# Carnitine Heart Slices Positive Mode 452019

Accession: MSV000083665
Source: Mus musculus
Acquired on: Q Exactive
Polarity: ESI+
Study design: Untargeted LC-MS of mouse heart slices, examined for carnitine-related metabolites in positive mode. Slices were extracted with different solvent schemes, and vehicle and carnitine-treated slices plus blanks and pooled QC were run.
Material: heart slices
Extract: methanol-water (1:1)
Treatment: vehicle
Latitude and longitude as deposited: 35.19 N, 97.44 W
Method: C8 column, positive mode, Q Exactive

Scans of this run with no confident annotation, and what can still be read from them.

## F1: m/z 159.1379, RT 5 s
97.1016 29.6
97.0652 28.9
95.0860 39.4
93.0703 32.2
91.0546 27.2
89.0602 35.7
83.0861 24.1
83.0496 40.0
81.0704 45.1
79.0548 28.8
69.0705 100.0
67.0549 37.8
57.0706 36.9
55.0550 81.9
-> By mass alone: 97.1016 C7H13+, 89.0602 C4H9O2+, 83.0861 C6H11+, 69.0705 C5H9+, 57.0706 C4H9+, 55.0550 C4H7+. Possible markers: 89.0602 (polyethylene glycol unit).

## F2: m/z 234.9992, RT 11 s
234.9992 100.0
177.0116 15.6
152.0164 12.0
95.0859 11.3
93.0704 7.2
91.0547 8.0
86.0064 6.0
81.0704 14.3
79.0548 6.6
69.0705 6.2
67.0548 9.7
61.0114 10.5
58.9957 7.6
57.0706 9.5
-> Tentative composition C10H7N2OS2+. A better scan would help confirm this.

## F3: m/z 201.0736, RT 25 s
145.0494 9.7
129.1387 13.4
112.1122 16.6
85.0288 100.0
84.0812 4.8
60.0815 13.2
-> No annotation.

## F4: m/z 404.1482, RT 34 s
308.0907 38.5 <C10H18N3O6S+>
304.9559 33.9
197.9517 31.2
185.9597 99.7
179.0484 73.3 <C5H11N2O3S+>
169.9858 20.6
162.0219 41.2 <C5H8NO3S+>
137.0456 21.3 <C4H9O5+>
130.0497 28.7 <C5H8NO3+>
116.0166 24.3 <C4H6NOS+>
104.1074 21.4 <C5H14NO+>
97.0651 100.0 <C6H9O+>
84.0448 37.5 <C4H6NO+>
76.0221 83.2 <C2H6NS+>
-> Tentative composition C16H26N3O7S+.

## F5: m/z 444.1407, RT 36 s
444.1408 100.0 <precursor>
330.0706 27.1
320.9742 23.8
315.0971 22.4
201.0302 19.8
185.9603 34.5 <C4N3O4S+>
169.9857 90.6
164.9301 28.1
152.0567 51.7 <C4H10NO5+>
132.0769 23.1 <C4H10N3O2+>
86.0970 23.7 <C5H12N+>
84.0811 36.4 <C5H10N+>
84.0448 21.1 <C4H6NO+>
70.0657 48.5 <C4H8N+>
-> Ion C16H27N3NaO8S+, likely [M+Na]+ of C16H27N3O8S; structure open. Another ion of the same compound would help confirm this.

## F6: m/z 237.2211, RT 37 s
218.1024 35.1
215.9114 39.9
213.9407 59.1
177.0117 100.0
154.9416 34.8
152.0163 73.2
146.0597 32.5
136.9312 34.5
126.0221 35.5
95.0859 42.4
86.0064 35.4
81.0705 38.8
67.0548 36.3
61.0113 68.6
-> By mass alone: 95.0859 C7H11+, 81.0705 C6H9+, 67.0548 C5H7+.

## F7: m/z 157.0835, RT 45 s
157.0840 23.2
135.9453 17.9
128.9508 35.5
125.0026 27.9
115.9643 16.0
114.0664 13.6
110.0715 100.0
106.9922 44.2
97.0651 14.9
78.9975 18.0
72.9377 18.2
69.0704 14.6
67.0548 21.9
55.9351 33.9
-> Tentative composition C6H14NaO3+. The call may need more than this one scan. Some main peaks are unassigned, so the spectrum may be mixed.

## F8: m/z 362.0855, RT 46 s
360.1931 9.4
242.0996 8.2
152.0567 77.3
148.0033 10.2
137.0459 13.3 <C5H5N4O+>
136.0618 100.0
126.0222 8.1
97.0288 9.9 <C5H5O2+>
88.0397 11.3 <C3H6NO2+>
86.0969 14.3 <C5H12N+>
84.0812 8.9 <C5H10N+>
84.0448 13.0 <C4H6NO+>
81.0339 23.4 <C5H5O+>
70.0657 16.3 <C4H8N+>
-> Ion C11H17N5O7P+, likely [M+H]+ of C11H16N5O7P; structure open.
Ranked candidates for C11H16N5O7P [M+H]+: COP(=O)(O)OCC1OC(n2cnc3c(N)ncnc32)C(O)C1O (0.30) | COP(=O)(O)OC1C(CO)OC(n2cnc3c(N)ncnc32)C1O (0.04) | none of these (0.66)

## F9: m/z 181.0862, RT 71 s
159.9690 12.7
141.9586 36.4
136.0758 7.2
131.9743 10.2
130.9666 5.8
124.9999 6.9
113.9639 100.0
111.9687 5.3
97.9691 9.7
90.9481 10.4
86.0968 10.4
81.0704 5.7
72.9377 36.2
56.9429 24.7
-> By mass alone: 81.0704 C6H9+.

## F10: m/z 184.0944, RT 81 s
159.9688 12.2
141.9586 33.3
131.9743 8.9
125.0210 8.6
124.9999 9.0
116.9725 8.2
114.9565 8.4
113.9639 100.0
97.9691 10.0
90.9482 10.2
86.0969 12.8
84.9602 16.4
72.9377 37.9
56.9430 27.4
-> Ion formula C7H15NNaO3+; adduct and structure open. Another ion of the same compound would help confirm this. Some main peaks are unassigned, so the spectrum may be mixed.

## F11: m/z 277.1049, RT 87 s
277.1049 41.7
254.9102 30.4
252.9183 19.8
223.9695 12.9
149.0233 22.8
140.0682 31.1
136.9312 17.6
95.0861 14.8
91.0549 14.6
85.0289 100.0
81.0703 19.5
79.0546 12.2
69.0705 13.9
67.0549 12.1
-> By mass alone: 95.0861 C7H11+, 91.0549 C7H7+, 85.0289 C4H5O2+, 81.0703 C6H9+, 79.0546 C6H7+, 69.0705 C5H9+, 67.0549 C5H7+.

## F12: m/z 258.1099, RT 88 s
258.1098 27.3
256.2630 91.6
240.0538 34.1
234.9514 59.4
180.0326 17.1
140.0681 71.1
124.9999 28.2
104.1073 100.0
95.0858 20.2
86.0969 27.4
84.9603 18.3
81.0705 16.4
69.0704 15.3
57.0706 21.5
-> Ion formula C8H21NO6P+; adduct and structure open.

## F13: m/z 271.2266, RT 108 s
148.0037 17.9
140.0681 100.0
137.0458 29.2
109.1015 16.3 <C8H13+>
95.0858 34.9 <C7H11+>
93.0702 17.3 <C7H9+>
83.0861 21.2 <C6H11+>
81.0704 44.2 <C6H9+>
79.0546 17.9 <C6H7+>
71.0861 20.6 <C5H11+>
69.0705 30.0 <C5H9+>
67.0549 27.6 <C5H7+>
57.0706 35.8 <C4H9+>
55.0550 21.4 <C4H7+>
-> Tentative composition C16H31O3+.

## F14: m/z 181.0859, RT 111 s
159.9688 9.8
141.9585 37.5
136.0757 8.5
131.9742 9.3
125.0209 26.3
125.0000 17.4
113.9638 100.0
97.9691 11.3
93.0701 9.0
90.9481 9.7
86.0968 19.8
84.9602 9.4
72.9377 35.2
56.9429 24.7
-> By mass alone: 93.0701 C7H9+.

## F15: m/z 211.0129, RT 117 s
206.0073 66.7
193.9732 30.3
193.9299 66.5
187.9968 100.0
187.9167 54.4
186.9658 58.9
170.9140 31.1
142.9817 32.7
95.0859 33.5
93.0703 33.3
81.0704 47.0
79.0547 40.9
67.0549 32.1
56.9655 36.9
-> Not annotated.

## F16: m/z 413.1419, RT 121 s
281.0988 39.9
271.1177 6.3
184.0732 6.6
162.0409 44.8
136.0618 100.0
129.1022 8.3 <C6H13N2O+>
120.0656 6.5 <C4H10NO3+>
110.0716 5.5 <C5H8N3+>
104.1073 8.0 <C5H14NO+>
86.0968 9.9 <C5H12N+>
84.0813 19.3 <C5H10N+>
84.0449 8.7 <C4H6NO+>
72.0813 6.0 <C4H10N+>
70.0657 36.9 <C4H8N+>
-> [M+H]+ of C15H20N6O8; best candidate, uncertain: N6-Threonylcarbamoyladenosine, CC(O)C(NC(=O)Nc1ncnc2c1ncn2C1OC(CO)C(O)C1O)C(=O)O. A better scan would help confirm this.
Ranked candidates for C15H20N6O8 [M+H]+: N6-Threonylcarbamoyladenosine, CC(O)C(NC(=O)Nc1ncnc2c1ncn2C1OC(CO)C(O)C1O)C(=O)O (0.60) | none of these (0.40)

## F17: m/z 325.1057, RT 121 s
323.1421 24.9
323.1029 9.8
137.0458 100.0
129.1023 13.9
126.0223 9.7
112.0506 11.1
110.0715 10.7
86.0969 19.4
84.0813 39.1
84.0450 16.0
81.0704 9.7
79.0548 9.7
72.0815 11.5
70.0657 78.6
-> By mass alone: 112.0506 C4H6N3O+, 110.0715 C5H8N3+, 86.0969 C5H12N+, 84.0813 C5H10N+, 84.0450 C4H6NO+, 81.0704 C6H9+, 79.0548 C6H7+, 72.0815 C4H10N+, 70.0657 C4H8N+. Possible markers: 84.0813 (lysine or pipecolate immonium), 84.0450 (glutamate or glutamine fragment), 70.0657 (proline immonium).

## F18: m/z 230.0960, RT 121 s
230.0960 14.0 <precursor>
228.1345 18.1
187.9967 15.1
186.1059 23.0 <C8H16N3S+>
182.1290 14.5 <C9H16N3O+>
172.0063 16.7
142.0863 82.1 <C7H12NO2+>
127.0325 51.8 <C5H7N2S+>
105.0702 53.7 <C8H9+>
86.0969 18.7 <C5H12N+>
84.0449 22.5 <C4H6NO+>
70.0657 100.0 <C4H8N+>
60.0815 36.8 <C3H10N+>
58.0659 15.3 <C3H8N+>
-> Tentative composition C9H16N3O2S+. The call may need more than this one scan.

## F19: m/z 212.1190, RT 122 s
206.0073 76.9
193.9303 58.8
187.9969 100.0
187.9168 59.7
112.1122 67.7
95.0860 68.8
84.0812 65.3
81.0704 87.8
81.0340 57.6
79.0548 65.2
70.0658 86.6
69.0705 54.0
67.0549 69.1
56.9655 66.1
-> By mass alone: 112.1122 C7H14N+, 95.0860 C7H11+, 84.0812 C5H10N+, 81.0704 C6H9+, 79.0548 C6H7+, 70.0658 C4H8N+, 69.0705 C5H9+, 67.0549 C5H7+. Possible markers: 84.0812 (lysine or pipecolate immonium), 70.0658 (proline immonium).

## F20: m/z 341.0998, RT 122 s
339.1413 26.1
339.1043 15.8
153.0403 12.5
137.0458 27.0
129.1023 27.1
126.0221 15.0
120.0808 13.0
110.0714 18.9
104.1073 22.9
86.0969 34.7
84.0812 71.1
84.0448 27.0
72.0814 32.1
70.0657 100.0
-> By mass alone: 120.0808 C8H10N+, 110.0714 C5H8N3+, 104.1073 C5H14NO+, 86.0969 C5H12N+, 84.0812 C5H10N+, 84.0448 C4H6NO+, 72.0814 C4H10N+, 70.0657 C4H8N+. Possible markers: 110.0714 (histidine immonium), 104.1073 (choline), 84.0812 (lysine or pipecolate immonium).

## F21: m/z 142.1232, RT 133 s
142.1226 38.2 <precursor>
140.0685 35.4
120.0237 63.5
114.0664 38.7
113.9638 100.0
98.0604 63.3 <C5H8NO+>
97.1015 44.7 <C7H13+>
97.0652 43.1 <C6H9O+>
95.0858 29.6 <C7H11+>
83.0859 46.2 <C6H11+>
72.9377 58.6
70.0657 35.7 <C4H8N+>
56.9429 72.0
55.0549 60.2 <C4H7+>
-> Tentative composition C8H16NO+. Possibly formed in the source.

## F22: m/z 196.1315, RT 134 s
196.1308 34.4 <precursor>
194.1170 24.9
135.0805 17.2
135.0442 22.6
109.0650 13.8 <C7H9O+>
107.0494 15.6
105.0701 19.5 <C8H9+>
93.0702 23.8 <C7H9+>
91.0546 100.0 <C7H7+>
81.0704 17.2 <C6H9+>
81.0340 42.8 <C5H5O+>
79.0547 23.6 <C6H7+>
69.0704 16.5 <C5H9+>
67.0549 20.0 <C5H7+>
-> Tentative composition C9H19NNaO2+. Another ion of the same compound would help confirm this.

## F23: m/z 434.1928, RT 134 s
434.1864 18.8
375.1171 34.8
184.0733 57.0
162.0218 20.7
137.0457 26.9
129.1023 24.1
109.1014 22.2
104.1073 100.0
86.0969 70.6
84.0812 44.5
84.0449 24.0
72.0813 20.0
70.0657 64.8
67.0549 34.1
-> By mass alone: 109.1014 C8H13+, 104.1073 C5H14NO+, 86.0969 C5H12N+, 84.0812 C5H10N+, 84.0449 C4H6NO+, 72.0813 C4H10N+, 70.0657 C4H8N+, 67.0549 C5H7+. Possible markers: 104.1073 (choline), 84.0812 (lysine or pipecolate immonium), 84.0449 (glutamate or glutamine fragment).

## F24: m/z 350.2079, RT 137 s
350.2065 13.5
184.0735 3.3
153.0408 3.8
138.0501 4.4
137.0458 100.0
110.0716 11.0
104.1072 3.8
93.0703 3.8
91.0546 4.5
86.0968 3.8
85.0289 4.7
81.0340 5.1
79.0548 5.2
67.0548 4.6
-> By mass alone: 110.0716 C5H8N3+, 81.0340 C5H5O+, 79.0548 C6H7+.

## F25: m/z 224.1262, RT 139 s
224.1256 100.0 <precursor>
163.0737 10.4 <C8H12NaO2+>
119.0855 11.0 <C9H11+>
109.0649 15.0 <C7H9O+>
105.0702 13.7 <C8H9+>
95.0860 10.1 <C7H11+>
95.0494 10.0 <C6H7O+>
93.0702 14.1 <C7H9+>
91.0546 16.5 <C7H7+>
83.0496 9.1 <C5H7O+>
81.0704 28.2 <C6H9+>
81.0340 14.0 <C5H5O+>
79.0548 18.3 <C6H7+>
67.0549 12.6 <C5H7+>
-> Tentative composition C10H19NNaO3+. Another ion of the same compound would help confirm this.

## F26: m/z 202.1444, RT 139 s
184.1332 95.9 <C10H18NO2+>
168.0368 23.1
139.1118 21.8 <C9H15O+>
125.0962 30.1 <C8H13O+>
121.1013 33.6 <C9H13+>
112.1123 24.5 <C7H14N+>
97.1015 55.8 <C7H13+>
93.0703 23.6 <C7H9+>
85.0289 100.0 <C4H5O2+>
83.0860 25.7 <C6H11+>
81.0704 27.1 <C6H9+>
79.0548 21.2 <C6H7+>
69.0705 27.5 <C5H9+>
55.0550 48.4 <C4H7+>
-> Tentative composition C10H20NO3+.

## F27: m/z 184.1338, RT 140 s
184.1331 25.6 <precursor>
182.1903 100.0
141.9585 33.0
140.1069 32.5 <C8H14NO+>
121.1013 31.8 <C9H13+>
113.9639 97.3
100.1124 23.0 <C6H14N+>
86.0969 27.7 <C5H12N+>
83.0860 30.1 <C6H11+>
81.0704 32.6 <C6H9+>
72.9377 36.6
69.0705 24.7 <C5H9+>
56.9429 28.6
55.0550 31.4 <C4H7+>
-> Tentative composition C10H18NO2+.

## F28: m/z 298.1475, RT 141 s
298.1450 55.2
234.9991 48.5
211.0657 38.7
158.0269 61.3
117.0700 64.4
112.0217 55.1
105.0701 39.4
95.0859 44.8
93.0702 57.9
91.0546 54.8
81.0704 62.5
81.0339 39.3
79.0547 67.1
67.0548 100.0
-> Tentative formulas, best first: C15H24NO3S+ (score 0.79, explains 82%). If right, neutral C15H23NO3S, [M+H]+. If C15H24NO3S+: main product ions: 158.0269 C6H8NO2S+, 117.0700 C9H9+, 112.0217 C5H6NS+, 105.0701 C8H9+, 95.0859 C7H11+, 93.0702 C7H9+, 91.0546 C7H7+, 81.0704 C6H9+, 81.0339 C5H5O+, 79.0547 C6H7+, 67.0548 C5H7+.

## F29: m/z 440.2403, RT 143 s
440.2401 34.8 <precursor>
422.2312 7.5 <C19H37NO7P+>
184.0733 100.0 <C5H15NO4P+>
124.9998 24.4 <C2H6O4P+>
104.1073 93.5 <C5H14NO+>
95.0857 8.0 <C7H11+>
91.0546 8.7 <C7H7+>
86.0969 49.5 <C5H12N+>
81.0704 11.7 <C6H9+>
81.0340 7.8 <C5H5O+>
79.0547 8.9 <C6H7+>
70.0657 10.2 <C4H8N+>
67.0549 7.8 <C5H7+>
60.0815 15.0 <C3H10N+>
-> Tentatively the lipid PC 11:0 (C19H38NO8P, [M+H]+).
